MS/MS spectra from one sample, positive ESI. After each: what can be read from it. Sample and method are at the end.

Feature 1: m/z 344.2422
S (25 to 60%): 81.0697 [C6H9+],82.0649 [C5H8N+],83.0853 [C6H11+],93.0696 [C7H9+],95.0853 [C7H11+],97.1010 [C7H13+],177.0879,273.1842 [C18H25O2+],291.1948 [C18H27O3+] | Vs (over 60%): 308.2574
Result: Ion formula probably C18H34NO5+. Eluted at 273 s.

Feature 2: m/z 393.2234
W (up to 5%): 67.0542 [C5H7+],123.1166 [C9H15+],149.0228 [C8H5O3+],315.1919 [C18H28NaO3+],353.1532 | M (5 to 25%): 81.0697 [C6H9+],333.2026 [C18H30NaO4+],352.1508,375.2133 [C20H32NaO5+] | Vs (over 60%): 393.2235 [precursor]
Result: Ion C20H34NaO6+, likely [M+Na]+ of C20H34O6; structure open. Eluted at 273 s.

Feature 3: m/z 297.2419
M (5 to 25%): 69.0698 [C5H9+],135.1165 [C10H15+] | S (25 to 60%): 67.0542 [C5H7+],109.1009 [C8H13+],121.1009,123.1165 [C9H15+],261.2206 [C18H29O+] | Vs (over 60%): 81.0697 [C6H9+],95.0853 [C7H11+],279.2310 [C18H31O2+]
Result: A weak lead: FA 18:1;O2, C18H34O4, [M+H-H2O]+. Eluted at 274 s.

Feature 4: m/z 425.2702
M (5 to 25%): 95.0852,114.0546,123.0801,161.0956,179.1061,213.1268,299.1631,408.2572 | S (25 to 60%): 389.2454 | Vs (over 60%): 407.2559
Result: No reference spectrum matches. No formula scored well. Fragments with one fitting formula: 123.0801 C8H11O+, 114.0546 C5H8NO2+, 95.0852 C7H11+. Eluted at 275 s.

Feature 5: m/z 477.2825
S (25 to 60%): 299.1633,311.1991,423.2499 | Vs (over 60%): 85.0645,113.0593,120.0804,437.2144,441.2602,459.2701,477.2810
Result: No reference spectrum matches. No formula scored well. Fragments with one fitting formula: 120.0804 C8H10N+, 113.0593 C6H9O2+, 85.0645 C5H9O+. Eluted at 275 s.

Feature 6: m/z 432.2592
S (25 to 60%): 199.1437 [C10H19N2O2+],302.1492 [C16H20N3O3+],369.0525,376.0473,415.0574 | Vs (over 60%): 58.0653 [C3H8N+],118.0859 [C5H12NO2+],312.1698 [C18H22N3O2+],358.0368,415.2324 [C22H31N4O4+]
Result: Tentatively Tentoxin, CC(C)CC1NC(=O)C(C)N(C)C(=O)CNC(=O)C(=Cc2ccccc2)N(C)C1=O or a related isomer (C22H30N4O4, [M+NH4]+). Likely class: Carboxylic acids and derivatives. Eluted at 275 s.
Ranked candidates for C22H30N4O4 [M+NH4]+: Tentoxin, CC(C)CC1NC(=O)C(C)N(C)C(=O)CNC(=O)C(=Cc2ccccc2)N(C)C1=O: 0.65 | not listed: 0.35

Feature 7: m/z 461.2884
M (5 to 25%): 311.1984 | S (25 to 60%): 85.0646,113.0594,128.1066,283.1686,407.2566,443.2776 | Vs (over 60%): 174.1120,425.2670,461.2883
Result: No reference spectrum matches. No formula scored well. Neutral losses: H2O to 443.2776, 2 H2O to 425.2670, 3 H2O to 407.2566. Fragments with one fitting formula: 174.1120 C8H16NO3+, 128.1066 C7H14NO+, 113.0594 C6H9O2+, 85.0646 C5H9O+. Eluted at 277 s.

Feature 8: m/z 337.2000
M (5 to 25%): 81.0697 [C6H9+],107.0853 [C8H11+],131.0852 [C10H11+],133.0645 [C9H9O+],159.0800 [C11H11O+] | S (25 to 60%): 149.0957 [C10H13O+],177.0905 [C11H13O2+] | Vs (over 60%): 109.0645 [C7H9O+],137.0594 [C8H9O2+],337.1987 [precursor]
Result: Ion C19H29O5+, likely [M+H]+ of C19H28O5; structure open. Eluted at 281 s.

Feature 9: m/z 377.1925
W (up to 5%): 95.0853 [C7H11+],119.0853 [C9H11+],145.1007 [C11H13+],159.1166 [C12H15+],207.0986 [C10H16NaO3+],360.1824 | M (5 to 25%): 177.0879 [C9H14NaO2+],268.1326,359.1818 [C19H28NaO5+] | Vs (over 60%): 377.1913 [precursor]
Result: Ion formula probably C19H30NaO6+. Eluted at 282 s.

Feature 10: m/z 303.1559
W (up to 5%): 81.0697 [C6H9+],105.0696 [C8H9+],119.0852 [C9H11+],133.1008,147.1164 [C11H15+],189.0653,231.0648,286.1790 | M (5 to 25%): 113.0594 [C6H9O2+] | Vs (over 60%): 303.1559 [precursor]
Result: Ion C16H24NaO4+, likely [M+Na]+ of C16H24O4; structure open. Eluted at 287 s.

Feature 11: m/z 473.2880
S (25 to 60%): 81.0697 [C6H9+],95.0853 [C7H11+],97.0646 [C6H9O+],107.0853 [C8H11+],111.0801 [C7H11O+],123.1165 [C9H15+],279.1374,455.2816,473.2932 [precursor] | Vs (over 60%): 189.0905 [C12H13O2+]
Result: Ion formula probably C28H41O6+. Eluted at 287 s.

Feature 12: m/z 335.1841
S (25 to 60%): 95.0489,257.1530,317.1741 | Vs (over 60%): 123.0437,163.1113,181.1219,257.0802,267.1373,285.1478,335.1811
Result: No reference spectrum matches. No formula scored well. Neutral losses: H2O to 317.1741. Fragments with one fitting formula: 163.1113 C11H15O+, 123.0437 C7H7O2+, 95.0489 C6H7O+. Eluted at 288 s.

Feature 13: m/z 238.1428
W (up to 5%): 109.0645 [C7H9O+],137.0957 [C9H13O+],197.0803,219.1374 | M (5 to 25%): 135.0800 [C9H11O+],153.0905 [C9H13O2+],179.1255 | S (25 to 60%): 198.1119 [C10H16NO3+] | Vs (over 60%): 178.1221 [C11H16NO+],238.1431 [precursor]
Result: Ion formula probably C13H20NO3+. Eluted at 291 s.

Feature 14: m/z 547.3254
M (5 to 25%): 95.0853 [C7H11+],107.0853 [C8H11+],109.1009 [C8H13+],121.1009,135.1165 [C10H15+],147.1164 [C11H15+],349.2515 [C25H33O+],386.2758 | S (25 to 60%): 367.2621 [C25H35O2+] | Vs (over 60%): 385.2726 [C25H37O3+]
Result: Ion C31H47O8+, likely [M+H]+ of C31H46O8; structure open. Eluted at 295 s.

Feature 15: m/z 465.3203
S (25 to 60%): 281.2254,393.2779 [C27H37O2+],411.2879 [C27H39O3+],447.3099 [C27H43O5+] | Vs (over 60%): 85.0646 [C5H9O+],113.0594 [C6H9O2+],251.1789 [C19H23+],269.1894,429.2986 [C27H41O4+],465.3187 [precursor]
Result: Ion C27H45O6+, likely [M+H]+ of C27H44O6; structure open. Eluted at 296 s.

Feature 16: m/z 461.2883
M (5 to 25%): 113.0580,311.1996 [C21H27O2+],337.2151,389.2461 [C27H33O2+],426.2717 | S (25 to 60%): 85.0633,407.2567 [C27H35O3+],443.2775 [C27H39O5+] | Vs (over 60%): 425.2673 [C27H37O4+],461.2893 [precursor]
Result: Ion C27H41O6+, likely [M+H]+ of C27H40O6; structure open. Likely class: Steroids and steroid derivatives. Eluted at 299 s.

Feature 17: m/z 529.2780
M (5 to 25%): 85.0646 [C5H9O+],113.0594 [C6H9O2+],144.0804,157.1008 [C12H13+],198.1121,511.2641 | S (25 to 60%): 220.0939,265.1583 [C19H21O+],333.2026 | Vs (over 60%): 529.2754 [precursor]
Result: Ion formula probably C30H41O8+. Eluted at 299 s.

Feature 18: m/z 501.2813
W (up to 5%): 81.0696 [C6H9+],95.0852 [C7H11+],146.0597,172.0387,221.0781 [C10H14NaO4+],423.2513 [C27H35O4+] | M (5 to 25%): 190.0494,483.2691 [C27H40NaO6+],484.2691 | Vs (over 60%): 501.2802 [precursor]
Result: Ion C27H42NaO7+, likely [M+Na]+ of C27H42O7; structure open. Eluted at 299 s.

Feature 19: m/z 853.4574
W (up to 5%): 210.0367 [C7H9NNaO5+] | M (5 to 25%): 394.1969 [C22H29NNaO4+],439.2265 | Vs (over 60%): 438.2234 [C24H33NNaO5+]
Result: Ion formula probably C48H66N2NaO10+. Another ion of the same compound would help confirm this. Eluted at 301 s.

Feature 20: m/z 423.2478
M (5 to 25%): 67.0542 [C5H7+],95.0853 [C7H11+],151.1113 [C10H15O+],155.1061 [C9H15O2+],293.2107 [C18H29O3+],423.2422 | S (25 to 60%): 109.1009 [C8H13+] | Vs (over 60%): 113.0342,139.1114 [C9H15O+],173.1168 [C9H17O3+]
Result: Ion formula probably C25H36NaO4+. Another ion of the same compound would help confirm this. Eluted at 305 s.

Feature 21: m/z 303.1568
M (5 to 25%): 67.0542 [C5H7+],107.0852 [C8H11+],235.0958,259.1667 [C15H24NaO2+],286.1432 | S (25 to 60%): 95.0489 [C6H7O+],191.0698 [C11H11O3+],268.1325 | Vs (over 60%): 113.0594 [C6H9O2+],303.1562 [precursor]
Result: Ion C16H24NaO4+, likely [M+Na]+ of C16H24O4; structure open. Eluted at 308 s.

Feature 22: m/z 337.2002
M (5 to 25%): 62.0601,111.0438 [C6H7O2+],132.0441,240.9662,295.2257 | S (25 to 60%): 147.1164 [C11H15+],150.0546,277.2151,337.1979 [precursor] | Vs (over 60%): 129.0543 [C6H9O3+]
Result: Ion C19H29O5+, likely [M+H]+ of C19H28O5; structure open. A better scan would help confirm this. Eluted at 309 s.
Ranked candidates for C19H28O5 [M+H]+: CCCCCC(=O)CCC1C(=CC=CCC(=O)OC)C(=O)CC1O: 0.11 | not listed: 0.89

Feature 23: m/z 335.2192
W (up to 5%): 60.0445,81.0697 [C6H9+],95.0853 [C7H11+],109.0645 [C7H9O+],137.0594 [C8H9O2+],146.0597 | M (5 to 25%): 132.0441,150.0546,317.2083 [C18H30NaO3+] | Vs (over 60%): 335.2174 [precursor]
Result: Ion C18H32NaO4+, likely [M+Na]+ of C18H32O4; structure open. A better scan would help confirm this. Eluted at 310 s.

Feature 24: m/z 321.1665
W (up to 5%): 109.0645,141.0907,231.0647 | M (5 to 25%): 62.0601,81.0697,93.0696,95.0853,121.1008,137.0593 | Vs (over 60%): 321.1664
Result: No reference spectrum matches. No formula scored well. Fragments with one fitting formula: 141.0907 C8H13O2+, 137.0593 C8H9O2+, 109.0645 C7H9O+, 95.0853 C7H11+, 93.0696 C7H9+, 81.0697 C6H9+, 62.0601 C2H8NO+. Eluted at 319 s.

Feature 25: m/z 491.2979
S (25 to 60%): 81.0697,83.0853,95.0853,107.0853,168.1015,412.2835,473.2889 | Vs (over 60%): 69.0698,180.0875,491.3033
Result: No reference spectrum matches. No formula scored well. Fragments with one fitting formula: 168.1015 C9H14NO2+, 107.0853 C8H11+, 95.0853 C7H11+, 83.0853 C6H11+, 81.0697 C6H9+, 69.0698 C5H9+. Eluted at 321 s.

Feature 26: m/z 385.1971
W (up to 5%): 74.0963,81.0697,95.0853,246.1541 | M (5 to 25%): 163.0361 [C7H8NaO3+] | S (25 to 60%): 245.1506 [C14H22NaO2+] | Vs (over 60%): 385.1973 [precursor]
Result: Ion C21H30NaO5+, likely [M+Na]+ of C21H30O5; structure open. Eluted at 323 s.
Ranked candidates for C21H30O5 [M+Na]+: Talarolutin A, CC1CC(=O)C2=C(O1)OC1(C)CCC3C(C)(C)C(O)CC(=O)C3(C)C1C2: 0.06 | CC1CC(=O)C2=C(O1)OC1(C)CCC3(O)C(C)(C)CCC(=O)C3(C)C1C2: 0.04 | not listed: 0.90

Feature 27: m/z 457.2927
S (25 to 60%): 132.0441,420.2146,438.2239 | Vs (over 60%): 81.0697 [C6H9+],95.0853 [C7H11+],123.1165 [C9H15+],150.0546,288.1588,439.2835 [C28H39O4+],457.2926 [precursor]
Result: The ion is C28H41O5+. Eluted at 324 s.

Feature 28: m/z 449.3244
M (5 to 25%): 109.1010 [C8H13+],120.0441,153.0403,273.0752,393.0683,431.3147 [C27H43O4+] | S (25 to 60%): 271.2050 [C19H27O+],449.3271 [precursor] | Vs (over 60%): 253.1945,289.2155 [C19H29O2+]
Result: Ion C27H45O5+, likely [M+H]+ of C27H44O5; structure open. A better scan would help confirm this. Eluted at 325 s.

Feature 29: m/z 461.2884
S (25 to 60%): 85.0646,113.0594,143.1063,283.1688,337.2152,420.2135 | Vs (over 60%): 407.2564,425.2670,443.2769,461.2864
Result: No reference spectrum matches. No formula scored well. Neutral losses: H2O to 443.2769, 2 H2O to 425.2670, 3 H2O to 407.2564. Fragments with one fitting formula: 143.1063 C8H15O2+, 113.0594 C6H9O2+, 85.0646 C5H9O+. Eluted at 327 s.

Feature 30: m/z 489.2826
M (5 to 25%): 69.0698 [C5H9+],81.0697 [C6H9+],95.0853 [C7H11+],121.1009,277.2157 [C18H29O2+],292.0677,392.0652,448.1277,471.3117 | Vs (over 60%): 135.0437 [C8H7O2+]
Result: The ion is C28H41O7+. A better scan would help confirm this. Eluted at 327 s.

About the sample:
Organism or sample type: Alternaria
Instrument: Q Exactive
Study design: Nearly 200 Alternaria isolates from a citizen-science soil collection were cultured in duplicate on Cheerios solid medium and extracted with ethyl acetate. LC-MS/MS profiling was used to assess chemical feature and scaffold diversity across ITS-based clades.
Extract: ethyl acetate
Method: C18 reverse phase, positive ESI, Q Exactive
Material: fungal culture extract
Time: 3 weeks
Study: Chemical and Genetic Fungal Diversity
Tags: LCMS, ALTERNARIA
Accession: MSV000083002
